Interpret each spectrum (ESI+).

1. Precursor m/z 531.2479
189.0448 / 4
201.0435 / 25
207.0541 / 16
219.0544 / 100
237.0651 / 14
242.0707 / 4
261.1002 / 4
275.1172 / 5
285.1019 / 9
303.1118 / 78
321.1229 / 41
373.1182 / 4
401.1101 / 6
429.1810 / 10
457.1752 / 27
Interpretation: Tentative formulas, best first: C23H39N4O8S+ (score 0.10, explains 92%). tR 4.4 min.

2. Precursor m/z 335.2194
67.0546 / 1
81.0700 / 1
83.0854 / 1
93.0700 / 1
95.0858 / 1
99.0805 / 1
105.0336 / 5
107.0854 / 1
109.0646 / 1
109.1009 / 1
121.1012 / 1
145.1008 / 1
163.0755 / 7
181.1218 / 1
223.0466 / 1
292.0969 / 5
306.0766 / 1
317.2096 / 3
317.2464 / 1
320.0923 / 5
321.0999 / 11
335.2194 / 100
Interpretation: Tentative composition C18H32NaO4+. This scan alone may not settle the call. tR 4.4 min.

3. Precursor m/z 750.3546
67.0546 / 12 = C5H7+
79.0545 / 16 = C6H7+
91.0544 / 23 = C7H7+
93.0700 / 21 = C7H9+
95.0493 / 100 = C6H7O+
105.0699 / 16 = C8H9+
117.0699 / 20 = C9H9+
129.0699 / 23 = C10H9+
131.0855 / 20 = C10H11+
141.0701 / 16 = C11H9+
143.0858 / 16 = C11H11+
147.0806 / 14 = C10H11O+
155.0857 / 16 = C12H11+
167.0858 / 22 = C13H11+
169.1012 / 24 = C13H13+
173.0964 / 14 = C12H13O+
195.1170 / 56 = C15H15+
211.1484 / 41 = C16H19+
235.1485 / 22 = C18H19+
253.1589 / 98 = C18H21O+
313.1800 / 73 = C20H25O3+
373.2008 / 20 = C22H29O5+
Interpretation: Ion C34H56NO17+, likely [M+NH4]+ of C34H52O17; structure open. Estimated probability 0.75. tR 4.4 min.

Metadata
Organism or sample type: Homo sapiens
MS platform: Q Exactive
Method: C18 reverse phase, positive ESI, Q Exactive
Time: day 4
Clinical group: Staphylococcus aureus device infection
Treatment: bacteriophage therapy with antibiotics
Material: feces swab
Extract: ethanol-water (9:1)
Dataset: Bacteriophage
Tags: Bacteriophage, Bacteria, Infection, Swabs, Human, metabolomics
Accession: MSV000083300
